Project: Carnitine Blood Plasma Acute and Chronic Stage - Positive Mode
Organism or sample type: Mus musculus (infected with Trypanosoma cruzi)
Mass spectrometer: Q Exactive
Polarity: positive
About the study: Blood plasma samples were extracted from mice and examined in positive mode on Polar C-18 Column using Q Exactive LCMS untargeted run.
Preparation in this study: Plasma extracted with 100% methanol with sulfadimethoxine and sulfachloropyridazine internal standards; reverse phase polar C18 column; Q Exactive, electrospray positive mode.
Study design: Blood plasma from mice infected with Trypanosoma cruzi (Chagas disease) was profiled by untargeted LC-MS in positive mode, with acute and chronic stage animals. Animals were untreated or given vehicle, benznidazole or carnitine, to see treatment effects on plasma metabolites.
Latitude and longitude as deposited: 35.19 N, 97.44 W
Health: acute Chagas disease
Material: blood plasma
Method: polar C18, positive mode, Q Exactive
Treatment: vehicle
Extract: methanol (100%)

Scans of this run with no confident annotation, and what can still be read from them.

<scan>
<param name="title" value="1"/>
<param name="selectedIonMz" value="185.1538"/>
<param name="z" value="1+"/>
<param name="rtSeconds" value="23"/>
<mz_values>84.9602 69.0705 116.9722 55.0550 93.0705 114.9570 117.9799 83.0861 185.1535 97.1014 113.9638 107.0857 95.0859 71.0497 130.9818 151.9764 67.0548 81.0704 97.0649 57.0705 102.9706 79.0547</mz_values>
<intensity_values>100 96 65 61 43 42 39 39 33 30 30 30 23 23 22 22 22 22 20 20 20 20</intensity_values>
<ion>"" "C5H9+" "" "C4H7+" "C7H9+ loss of C4H12O2" "" "" "C6H11+" "C11H21O2+ (precursor)" "C7H13+ loss of C4H8O2" "" "C8H11+ loss of C3H10O2" "C7H11+ loss of C4H10O2" "C4H7O+" "" "" "C5H7+" "C6H9+" "C6H9O+ loss of C5H12O" "C4H9+" "" "C6H7+"</ion>
</scan>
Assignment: C11H21O2+; most likely C11H20O2 as [M+H]+. No structure assigned. Estimated probability 0.72.

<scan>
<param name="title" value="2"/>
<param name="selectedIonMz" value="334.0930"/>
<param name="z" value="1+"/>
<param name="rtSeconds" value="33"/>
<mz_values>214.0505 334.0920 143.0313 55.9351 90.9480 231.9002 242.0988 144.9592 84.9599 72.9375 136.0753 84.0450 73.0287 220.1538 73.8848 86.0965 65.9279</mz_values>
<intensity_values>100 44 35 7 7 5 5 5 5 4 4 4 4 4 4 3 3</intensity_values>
<ion>"C7H13NNaO3S+" "C11H21NNaO7S+ (precursor)" "C4H8NaO4+" "" "" "" "" "C4HO4S+" "" "" "C8H10NO+" "C4H6NO+" "C3H5O2+" "" "" "" ""</ion>
</scan>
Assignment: C11H21NNaO7S+; most likely C11H21NO7S as [M+Na]+. No structure assigned. Class: Carboxylic acids and derivatives. Estimated probability 0.89.
Ranked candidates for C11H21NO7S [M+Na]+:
CSCCC(NC(C=O)C(O)C(O)C(O)CO)C(=O)O (in silico): 12%
other: 88%

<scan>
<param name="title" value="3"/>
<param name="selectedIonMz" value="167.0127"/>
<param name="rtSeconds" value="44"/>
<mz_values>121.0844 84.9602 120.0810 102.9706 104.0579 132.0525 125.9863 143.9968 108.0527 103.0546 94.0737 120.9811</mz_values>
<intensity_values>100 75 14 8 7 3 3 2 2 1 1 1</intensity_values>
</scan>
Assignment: Likely inorganic or metal-containing ion. A better scan would help confirm this. Estimated probability 0.78.

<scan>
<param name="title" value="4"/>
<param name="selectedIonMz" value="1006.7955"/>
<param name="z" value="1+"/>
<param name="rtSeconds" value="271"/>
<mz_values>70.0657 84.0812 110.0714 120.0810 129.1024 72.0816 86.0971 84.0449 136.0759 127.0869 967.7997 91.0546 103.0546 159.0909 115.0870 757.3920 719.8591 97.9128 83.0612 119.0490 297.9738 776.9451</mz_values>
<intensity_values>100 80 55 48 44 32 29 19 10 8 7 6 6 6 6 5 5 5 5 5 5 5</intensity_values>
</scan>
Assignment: Fragments with one fitting formula: 136.0759 C8H10NO+, 127.0869 C6H11N2O+, 120.0810 C8H10N+, 115.0870 C5H11N2O+, 110.0714 C5H8N3+, 103.0546 C8H7+, 91.0546 C7H7+, 86.0971 C5H12N+, 84.0812 C5H10N+, 84.0449 C4H6NO+, 83.0612 C4H7N2+, 72.0816 C4H10N+, 70.0657 C4H8N+. Possible markers: 120.0810 (phenylalanine immonium), 110.0714 (histidine immonium), 86.0971 (leucine or isoleucine immonium).

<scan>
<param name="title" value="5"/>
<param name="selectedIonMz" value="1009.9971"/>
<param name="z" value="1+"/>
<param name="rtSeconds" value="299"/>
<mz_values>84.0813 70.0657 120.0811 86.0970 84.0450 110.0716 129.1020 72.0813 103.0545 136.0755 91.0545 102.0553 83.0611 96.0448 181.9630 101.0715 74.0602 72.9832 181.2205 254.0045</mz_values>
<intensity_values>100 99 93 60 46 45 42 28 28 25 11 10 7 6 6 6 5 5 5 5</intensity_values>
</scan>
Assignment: Fragments with one fitting formula: 120.0811 C8H10N+, 110.0716 C5H8N3+, 103.0545 C8H7+, 102.0553 C4H8NO2+, 101.0715 C4H9N2O+, 96.0448 C5H6NO+, 91.0545 C7H7+, 86.0970 C5H12N+, 84.0813 C5H10N+, 84.0450 C4H6NO+, 83.0611 C4H7N2+, 74.0602 C3H8NO+, 72.0813 C4H10N+, 70.0657 C4H8N+. Possible markers: 120.0811 (phenylalanine immonium), 110.0716 (histidine immonium), 86.0970 (leucine or isoleucine immonium).

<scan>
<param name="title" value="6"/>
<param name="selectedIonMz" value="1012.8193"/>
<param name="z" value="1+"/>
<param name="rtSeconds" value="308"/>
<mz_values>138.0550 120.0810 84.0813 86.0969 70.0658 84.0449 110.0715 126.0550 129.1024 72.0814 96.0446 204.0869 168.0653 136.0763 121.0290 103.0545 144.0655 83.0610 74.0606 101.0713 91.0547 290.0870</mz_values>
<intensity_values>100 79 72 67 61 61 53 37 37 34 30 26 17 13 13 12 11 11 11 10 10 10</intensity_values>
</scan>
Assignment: Fragments with one fitting formula: 144.0655 C6H10NO3+, 136.0763 C8H10NO+, 129.1024 C6H13N2O+, 120.0810 C8H10N+, 110.0715 C5H8N3+, 103.0545 C8H7+, 101.0713 C4H9N2O+, 96.0446 C5H6NO+, 91.0547 C7H7+, 86.0969 C5H12N+, 84.0813 C5H10N+, 84.0449 C4H6NO+, 83.0610 C4H7N2+, 74.0606 C3H8NO+, 72.0814 C4H10N+, 70.0658 C4H8N+. Possible markers: 120.0810 (phenylalanine immonium), 110.0715 (histidine immonium), 86.0969 (leucine or isoleucine immonium).

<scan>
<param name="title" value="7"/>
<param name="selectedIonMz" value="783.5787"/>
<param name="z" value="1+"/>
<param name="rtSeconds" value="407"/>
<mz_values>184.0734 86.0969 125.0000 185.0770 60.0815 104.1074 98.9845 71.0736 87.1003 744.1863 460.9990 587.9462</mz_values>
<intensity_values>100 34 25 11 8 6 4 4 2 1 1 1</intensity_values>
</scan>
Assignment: Fragments with one fitting formula: 104.1074 C5H14NO+, 86.0969 C5H12N+, 60.0815 C3H10N+.

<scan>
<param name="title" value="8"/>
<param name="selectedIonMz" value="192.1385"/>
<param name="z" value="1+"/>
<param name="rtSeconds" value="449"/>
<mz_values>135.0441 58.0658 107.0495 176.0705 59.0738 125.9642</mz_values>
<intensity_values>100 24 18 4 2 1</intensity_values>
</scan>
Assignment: Fragments with one fitting formula: 107.0495 C7H7O+, 58.0658 C3H8N+.

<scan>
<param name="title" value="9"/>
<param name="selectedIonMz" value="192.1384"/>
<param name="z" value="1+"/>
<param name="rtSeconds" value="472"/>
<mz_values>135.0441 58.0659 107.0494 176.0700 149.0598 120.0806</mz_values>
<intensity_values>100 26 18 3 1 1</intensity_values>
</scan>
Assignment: Fragments with one fitting formula: 107.0494 C7H7O+, 58.0659 C3H8N+.

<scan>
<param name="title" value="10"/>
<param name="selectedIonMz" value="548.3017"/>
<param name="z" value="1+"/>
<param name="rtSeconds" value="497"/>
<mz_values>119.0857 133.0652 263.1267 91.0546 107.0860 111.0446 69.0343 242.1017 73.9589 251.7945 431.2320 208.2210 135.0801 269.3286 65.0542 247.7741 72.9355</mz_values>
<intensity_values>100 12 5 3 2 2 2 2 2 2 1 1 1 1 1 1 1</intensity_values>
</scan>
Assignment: Tentative formulas, best first: C28H47NNaO6S+ (score 0.21, explains 76%). Fragments with one fitting formula: 119.0857 C9H11+.

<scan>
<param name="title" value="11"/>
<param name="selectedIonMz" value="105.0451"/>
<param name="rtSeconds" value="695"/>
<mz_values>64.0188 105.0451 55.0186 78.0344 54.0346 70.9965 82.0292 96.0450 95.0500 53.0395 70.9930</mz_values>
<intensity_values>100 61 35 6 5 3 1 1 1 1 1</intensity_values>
<ion>"C4H2N+ loss of C2H3N" "C6H5N2+ (precursor)" "" "C5H4N+ loss of HCN" "" "" "" "" "" "" ""</ion>
</scan>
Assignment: Best ion formula, uncertain: C6H5N2+. A better scan would help confirm this. Estimated probability 0.89.

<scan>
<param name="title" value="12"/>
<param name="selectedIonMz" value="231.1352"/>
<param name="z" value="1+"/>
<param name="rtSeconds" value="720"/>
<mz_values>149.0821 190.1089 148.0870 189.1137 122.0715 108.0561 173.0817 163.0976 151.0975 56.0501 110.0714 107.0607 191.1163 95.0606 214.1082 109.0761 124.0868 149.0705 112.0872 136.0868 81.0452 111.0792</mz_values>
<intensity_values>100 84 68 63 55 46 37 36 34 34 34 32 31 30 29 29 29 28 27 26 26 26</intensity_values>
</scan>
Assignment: Tentative formulas, best first: C11H15N6+ (score 0.73, explains 91%). If C11H15N6+: fragments: 190.1089 C9H12N5+, 189.1137 C10H13N4+, 173.0817 C9H9N4+, 163.0976 C8H11N4+, 151.0975 C7H11N4+, 149.0821 C7H9N4+, 148.0870 C8H10N3+, 136.0868 C7H10N3+, 124.0868 C6H10N3+, 122.0715 C6H8N3+, 112.0872 C5H10N3+, 110.0714 C5H8N3+, 109.0761 C6H9N2+, 108.0561 C5H6N3+, 107.0607 C6H7N2+, 95.0606 C5H7N2+, 81.0452 C4H5N2+, 56.0501 C3H6N+. Precursor loses NH3 to 214.1082.
